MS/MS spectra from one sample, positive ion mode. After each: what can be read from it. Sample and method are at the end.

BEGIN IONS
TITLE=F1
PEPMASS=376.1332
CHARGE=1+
376.1320 100 C18H22N3O4S+ (precursor)
358.1213 43 C18H20N3O3S+ (loss of H2O)
189.0657 20 C10H9N2O2+
161.0708 11 C9H9N2O+
260.0490 5 C12H10N3O2S+
359.1239 4
190.0691 4
70.0657 3 C4H8N+
132.0654 3 C5H10NO3+
330.1290 2
84.0811 1
188.0707 1
86.0969 1
130.0497 1
84.0447 1
END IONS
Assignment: C18H22N3O4S+; most likely C18H21N3O4S as [M+H]+. No structure assigned. Confidence 0.81. Retention time: 374 s.

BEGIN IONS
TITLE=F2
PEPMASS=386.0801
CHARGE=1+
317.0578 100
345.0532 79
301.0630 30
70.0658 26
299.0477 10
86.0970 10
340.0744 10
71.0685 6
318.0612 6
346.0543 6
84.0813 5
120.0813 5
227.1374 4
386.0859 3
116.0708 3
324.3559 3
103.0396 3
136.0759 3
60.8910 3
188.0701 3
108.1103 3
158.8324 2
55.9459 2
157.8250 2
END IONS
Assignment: Ranked ion formulas (unconfirmed): C18H16N3O5S+ 0.80; C20H17ClNO5+ 0.15. The first would be C18H15N3O5S as [M+H]+. Assuming C18H16N3O5S+: fragments: 345.0532 C16H13N2O5S+, 340.0744 C17H14N3O3S+, 317.0578 C15H13N2O4S+, 301.0630 C15H13N2O3S+, 299.0477 C15H11N2O3S+, 120.0813 C8H10N+, 70.0658 C4H8N+. Retention time: 374 s.

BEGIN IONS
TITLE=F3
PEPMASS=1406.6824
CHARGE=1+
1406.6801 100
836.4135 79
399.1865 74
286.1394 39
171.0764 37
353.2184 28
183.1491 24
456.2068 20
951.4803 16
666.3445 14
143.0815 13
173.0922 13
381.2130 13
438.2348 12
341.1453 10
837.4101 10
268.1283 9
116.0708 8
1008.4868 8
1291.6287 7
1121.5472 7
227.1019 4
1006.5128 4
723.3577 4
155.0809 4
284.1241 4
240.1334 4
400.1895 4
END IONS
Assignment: Fragments with one fitting formula: 171.0764 C7H11N2O3+, 143.0815 C6H11N2O2+, 116.0708 C5H10NO2+. Retention time: 374 s.

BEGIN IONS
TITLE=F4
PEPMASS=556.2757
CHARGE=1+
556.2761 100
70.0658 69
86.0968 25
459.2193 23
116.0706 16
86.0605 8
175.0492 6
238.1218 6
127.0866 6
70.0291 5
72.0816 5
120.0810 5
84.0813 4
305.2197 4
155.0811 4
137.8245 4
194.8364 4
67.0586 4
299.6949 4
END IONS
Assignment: Fragments with one fitting formula: 127.0866 C6H11N2O+, 120.0810 C8H10N+, 116.0706 C5H10NO2+, 86.0968 C5H12N+, 86.0605 C4H8NO+, 84.0813 C5H10N+, 72.0816 C4H10N+, 70.0658 C4H8N+, 70.0291 C3H4NO+. Often a marker: 86.0968 (leucine or isoleucine immonium), 70.0658 (proline immonium); isomers are possible. Retention time: 374 s.

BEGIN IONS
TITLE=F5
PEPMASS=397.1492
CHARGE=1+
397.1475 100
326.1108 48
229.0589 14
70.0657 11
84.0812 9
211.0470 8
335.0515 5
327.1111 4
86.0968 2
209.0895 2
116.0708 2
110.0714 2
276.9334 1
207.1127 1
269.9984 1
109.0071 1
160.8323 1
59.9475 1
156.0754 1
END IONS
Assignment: Fragments with one fitting formula: 84.0812 C5H10N+, 70.0657 C4H8N+. Often a marker: 84.0812 (lysine or pipecolate immonium), 70.0657 (proline immonium); isomers are possible. Retention time: 375 s.

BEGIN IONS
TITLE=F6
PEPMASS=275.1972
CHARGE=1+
257.1858 100 C13H25N2O3+ (loss of H2O)
239.1753 84 C13H23N2O2+ (loss of 2 H2O)
211.0861 54
275.1986 24 C13H27N2O4+ (precursor)
215.1183 13
258.1894 12
185.1076 6
173.1073 5 C11H13N2+
229.1321 5
128.0707 4 C6H10NO2+
240.1788 4
121.0649 4
196.1701 3
144.0443 3
257.0922 3
213.1373 3
70.0660 3
86.0969 3
145.1354 3
85.9502 3
69.0706 3
END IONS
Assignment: C13H27N2O4+; most likely C13H26N2O4 as [M+H]+. No structure assigned. Confidence 0.79. Retention time: 375 s.
Ranked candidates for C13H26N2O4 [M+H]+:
- Adelmidrol, O=C(CCCCCCCC(=O)NCCO)NCCO 0.43
- N,N'-bis(1-hydroxy-3-methylbutan-2-yl)propanediamide, CC(C)C(CO)NC(=O)CC(=O)NC(CO)C(C)C 0.10
- something else 0.47

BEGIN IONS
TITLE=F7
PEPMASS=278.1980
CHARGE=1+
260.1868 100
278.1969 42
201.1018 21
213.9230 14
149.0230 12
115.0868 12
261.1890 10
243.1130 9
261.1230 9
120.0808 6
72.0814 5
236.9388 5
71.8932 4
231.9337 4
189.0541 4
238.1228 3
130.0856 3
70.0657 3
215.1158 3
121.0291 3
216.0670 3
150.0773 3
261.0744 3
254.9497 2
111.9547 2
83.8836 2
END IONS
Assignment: Ranked ion formulas (unconfirmed): C14H24N5O+ 0.52. The first would be C14H23N5O as [M+H]+. Assuming C14H24N5O+: fragments: 260.1868 C14H22N5+, 120.0808 C8H10N+, 115.0868 C5H11N2O+, 72.0814 C4H10N+. Losses from the precursor: H2O to 260.1868. Retention time: 375 s.

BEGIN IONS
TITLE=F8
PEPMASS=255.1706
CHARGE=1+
213.1597 100 C11H21N2O2+ (loss of C2H2O)
255.1705 98 C13H23N2O3+ (precursor)
156.0807 92 C11H10N+ (loss of C2H13NO3)
226.1079 39
130.1228 39 C7H16NO+
128.0456 32
70.0658 30 C4H8N+
237.1592 29 C13H21N2O2+ (loss of H2O)
235.1222 29
72.0814 26 C4H10N+
86.0971 25 C5H12N+
214.1630 18
175.1191 17
236.1764 17
185.1650 7 C10H21N2O+ (loss of C3H2O2)
168.1385 6 C10H18NO+ (loss of C3H5NO2)
84.0564 6
133.0863 6
237.1808 5
157.0833 5
140.1437 5 C9H18N+
144.0439 4
87.1005 4
214.1232 4
158.0923 4
97.0655 4 C6H9O+
208.1074 4
209.1660 4
END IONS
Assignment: Tentative composition C13H23N2O3+. Confidence 0.63. Retention time: 375 s.

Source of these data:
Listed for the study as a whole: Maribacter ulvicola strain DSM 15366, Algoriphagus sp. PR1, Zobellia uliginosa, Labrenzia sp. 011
Medium: marine broth
Extract: SPE with methanol steps (20, 50, 100%)
Study: SPE extracts of four marine bacteria cultured in marine broth
